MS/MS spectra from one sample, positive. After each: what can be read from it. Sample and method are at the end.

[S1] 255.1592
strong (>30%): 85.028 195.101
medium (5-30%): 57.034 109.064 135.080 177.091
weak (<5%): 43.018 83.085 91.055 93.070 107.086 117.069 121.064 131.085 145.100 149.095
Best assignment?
Small ions: 135.080 C9H11O+, 85.028 C4H5O2+, 57.034 C3H5O+. Candidate ion formulas, none certain: C14H23O4+ (score 0.41, explains 65%).

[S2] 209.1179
strong (>30%): 41.039 [C3H5+] 57.070 [C4H9+] 65.039 [C5H5+] 135.045 [C8H7O2+] 139.038 [C7H7O3+] 153.054 [C8H9O3+] 209.118 [precursor]
medium (5-30%): 43.019 55.932 66.042 69.071 [C5H9+] 79.055 [C6H7+] 83.085 [C6H11+] 93.069 [C7H9+] 95.048 [C6H7O+] 107.047 109.065 [C7H9O+] 111.044 [C6H7O2+] 121.029 [C7H5O2+] 126.984 135.079 [C9H11O+] 149.130
What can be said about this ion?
Likely formula C12H16O3 ([M+H]+, ion C12H17O3+).

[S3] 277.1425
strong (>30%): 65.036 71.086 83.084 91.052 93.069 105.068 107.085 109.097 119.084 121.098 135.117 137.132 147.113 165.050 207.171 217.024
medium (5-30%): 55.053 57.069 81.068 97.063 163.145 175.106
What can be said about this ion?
Small ions: 147.113 C6H15N2O2+, 137.132 C10H17+, 135.117 C10H15+, 107.085 C8H11+, 57.069 C4H9+.

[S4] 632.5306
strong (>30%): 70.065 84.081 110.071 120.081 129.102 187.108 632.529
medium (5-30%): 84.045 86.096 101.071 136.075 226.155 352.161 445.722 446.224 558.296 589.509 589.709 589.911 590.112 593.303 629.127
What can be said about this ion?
Small ions: 136.075 C8H10NO+, 129.102 C6H13N2O+, 120.081 C8H10N+, 110.071 C5H8N3+, 101.071 C4H9N2O+, 86.096 C5H12N+, 84.081 C5H10N+, 84.045 C4H6NO+, 70.065 C4H8N+.

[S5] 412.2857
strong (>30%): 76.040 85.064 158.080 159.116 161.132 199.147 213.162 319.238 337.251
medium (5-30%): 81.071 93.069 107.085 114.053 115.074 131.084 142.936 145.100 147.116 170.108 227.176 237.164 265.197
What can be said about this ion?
Precursor loses C2H5NO2 to 337.251. Small ions: 161.132 C12H17+, 85.064 C5H9O+, 76.040 C2H6NO2+.

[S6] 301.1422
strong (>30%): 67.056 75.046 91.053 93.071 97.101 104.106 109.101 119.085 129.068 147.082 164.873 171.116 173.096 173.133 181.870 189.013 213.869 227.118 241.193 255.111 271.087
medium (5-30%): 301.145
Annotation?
Tentative composition C16H22NaO4+.

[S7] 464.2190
strong (>30%): 297.123 [C17H17N2O3+] 464.216 [precursor]
weak (<5%): 70.064 140.105 191.922 227.123 254.071 256.213 271.109 283.149 288.158 298.126 299.136 303.091 353.246 368.802 391.179 404.199 413.220 413.792 420.225 446.198
What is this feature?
Likely formula C26H29N3O5 ([M+H]+, ion C26H30N3O5+).

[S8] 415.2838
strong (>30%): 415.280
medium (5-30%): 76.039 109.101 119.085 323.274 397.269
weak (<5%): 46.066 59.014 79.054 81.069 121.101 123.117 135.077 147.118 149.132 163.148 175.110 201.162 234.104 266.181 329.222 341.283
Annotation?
Precursor loses C2H2O3 to 341.283. Small ions: 163.148 C12H19+, 149.132 C11H17+, 123.117 C9H15+, 121.101 C9H13+, 109.101 C8H13+, 79.054 C6H7+, 76.039 C2H6NO2+.

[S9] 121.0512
strong (>30%): 94.040 [C4H4N3+] 121.051 [precursor]
medium (5-30%): 67.029 [C3H3N2+]
weak (<5%): 43.030 52.019 [C3H2N+] 60.986 62.983 67.054 72.987 77.037 78.034 79.055 90.978 91.053 105.071
Best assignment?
[M+H]+ of C5H4N4; best candidate, uncertain: Purine, c1ncc2nc[nH]c2n1. This spectrum alone may not be enough to confirm it.
Chance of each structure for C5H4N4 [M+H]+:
Purine, c1ncc2nc[nH]c2n1: 59%
not listed: 41%

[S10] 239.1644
strong (>30%): 55.055 [C4H7+] 67.054 [C5H7+] 69.071 79.054 [C6H7+] 81.070 [C6H9+] 91.054 [C7H7+] 119.086 [C9H11+] 123.080 [C8H11O+] 137.094
medium (5-30%): 83.085 [C6H11+] 85.065 [C5H9O+] 87.044 [C4H7O2+] 93.071 [C7H9+] 95.086 [C7H11+] 107.084 [C8H11+] 109.100 [C8H13+] 111.080 [C7H11O+] 117.068 133.100 [C10H13+] 143.085 [C11H11+] 147.116 [C11H15+] 185.135
Identity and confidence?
Likely formula C14H22O3 ([M+H]+, ion C14H23O3+).

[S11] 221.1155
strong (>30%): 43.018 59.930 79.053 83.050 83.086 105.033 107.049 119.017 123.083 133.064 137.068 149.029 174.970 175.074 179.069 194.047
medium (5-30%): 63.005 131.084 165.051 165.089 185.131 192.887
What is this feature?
Small ions: 107.049 C7H7O+, 83.086 C6H11+, 83.050 C5H7O+, 43.018 C2H3O+.

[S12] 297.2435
strong (>30%): 43.055 [C3H7+] 67.054 [C5H7+] 69.070 [C5H9+] 71.086 [C5H11+] 81.070 [C6H9+] 85.101 [C6H13+] 95.085 [C7H11+] 99.081 [C6H11O+]
medium (5-30%): 43.018 [C2H3O+] 55.054 [C4H7+] 57.071 [C4H9+] 83.085 [C6H11+] 95.049 [C6H7O+] 97.102 [C7H13+] 107.084 109.101 [C8H13+] 113.096 [C7H13O+] 119.085 [C9H11+] 135.116 [C10H15+] 147.117 [C11H15+] 149.132 [C11H17+] 281.051
What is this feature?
Likely formula C18H32O3 ([M+H]+, ion C18H33O3+).

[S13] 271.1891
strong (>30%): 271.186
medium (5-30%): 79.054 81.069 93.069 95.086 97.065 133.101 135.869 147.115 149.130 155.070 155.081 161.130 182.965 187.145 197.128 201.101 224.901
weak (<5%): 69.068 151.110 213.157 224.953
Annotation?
Small ions: 155.070 C8H11O3+, 95.086 C7H11+, 79.054 C6H7+.

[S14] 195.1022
strong (>30%): 95.049 [C6H7O+]
medium (5-30%): 43.018 [C2H3O+] 65.038 [C5H5+] 67.055 [C5H7+] 69.070 [C5H9+] 74.936 77.039 [C6H5+] 93.032 93.070 [C7H9+] 119.046 121.028 [C7H5O2+] 123.080 [C8H11O+] 135.046 138.068 139.038 [C7H7O3+] 149.059 [C9H9O2+] 153.055 [C8H9O3+] 167.070 [C9H11O3+]
weak (<5%): 73.952 83.012 [C4H3O2+] 137.095 180.095
Which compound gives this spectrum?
[M+H]+ of C11H14O3; best candidate, uncertain: Ethyl 4-ethoxybenzoate, CCOC(=O)c1ccc(OCC)cc1.
Chance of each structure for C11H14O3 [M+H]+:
Ethyl 4-ethoxybenzoate, CCOC(=O)c1ccc(OCC)cc1: 67%
not listed: 33%

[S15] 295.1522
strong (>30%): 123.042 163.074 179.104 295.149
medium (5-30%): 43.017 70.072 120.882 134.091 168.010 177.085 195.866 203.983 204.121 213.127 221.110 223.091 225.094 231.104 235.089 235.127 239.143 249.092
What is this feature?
Small ions: 43.017 C2H3O+.

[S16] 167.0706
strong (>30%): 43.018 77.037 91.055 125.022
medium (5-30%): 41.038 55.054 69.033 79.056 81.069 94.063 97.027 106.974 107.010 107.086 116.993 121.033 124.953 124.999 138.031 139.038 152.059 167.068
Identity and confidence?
Likely formula C9H10O3 ([M+H]+, ion C9H11O3+).

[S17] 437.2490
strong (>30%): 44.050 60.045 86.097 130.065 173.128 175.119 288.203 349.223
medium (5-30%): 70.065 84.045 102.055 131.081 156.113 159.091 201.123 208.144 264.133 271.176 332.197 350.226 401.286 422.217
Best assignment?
Small ions: 173.128 C8H17N2O2+, 156.113 C7H14N3O+, 130.065 C9H8N+, 102.055 C4H8NO2+, 86.097 C5H12N+, 70.065 C4H8N+, 60.045 C2H6NO+.

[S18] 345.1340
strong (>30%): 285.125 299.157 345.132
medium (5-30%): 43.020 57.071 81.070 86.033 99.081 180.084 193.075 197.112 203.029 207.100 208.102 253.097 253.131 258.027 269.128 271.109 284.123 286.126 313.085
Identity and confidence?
Small ions: 81.070 C6H9+.

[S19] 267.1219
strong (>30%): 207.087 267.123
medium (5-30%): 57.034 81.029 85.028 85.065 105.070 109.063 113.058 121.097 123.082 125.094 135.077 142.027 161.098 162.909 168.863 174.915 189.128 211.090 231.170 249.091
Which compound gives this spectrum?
Small ions: 121.097 C4H13N2O2+, 105.070 C8H9+, 85.065 C5H9O+, 85.028 C4H5O2+.

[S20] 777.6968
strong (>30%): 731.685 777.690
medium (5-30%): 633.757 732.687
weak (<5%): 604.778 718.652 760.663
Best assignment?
Ion formula C47H94NaO6+; adduct and structure open.

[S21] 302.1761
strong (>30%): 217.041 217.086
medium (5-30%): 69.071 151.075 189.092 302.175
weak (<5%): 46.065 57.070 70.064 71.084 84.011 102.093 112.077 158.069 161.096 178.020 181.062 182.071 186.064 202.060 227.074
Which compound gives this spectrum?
Ion formula C18H24NO3+; adduct and structure open. Some main peaks are unassigned, so the spectrum may be mixed.

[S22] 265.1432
strong (>30%): 223.132 [C13H19O3+]
medium (5-30%): 57.070 [C4H9+] 135.044 [C8H7O2+] 153.054 [C8H9O3+] 167.070 [C9H11O3+]
weak (<5%): 43.018 107.086 123.044 191.104 205.123 209.113 224.136
What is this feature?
Likely formula C15H20O4 ([M+H]+, ion C15H21O4+).

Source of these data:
Organism or sample type: Homo sapiens
Acquired on: 6545 Q-TOF LC/MS
Study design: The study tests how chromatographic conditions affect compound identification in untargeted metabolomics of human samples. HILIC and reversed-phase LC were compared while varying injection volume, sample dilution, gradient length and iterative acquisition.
Sample metadata: dose: 50 uL injection
Data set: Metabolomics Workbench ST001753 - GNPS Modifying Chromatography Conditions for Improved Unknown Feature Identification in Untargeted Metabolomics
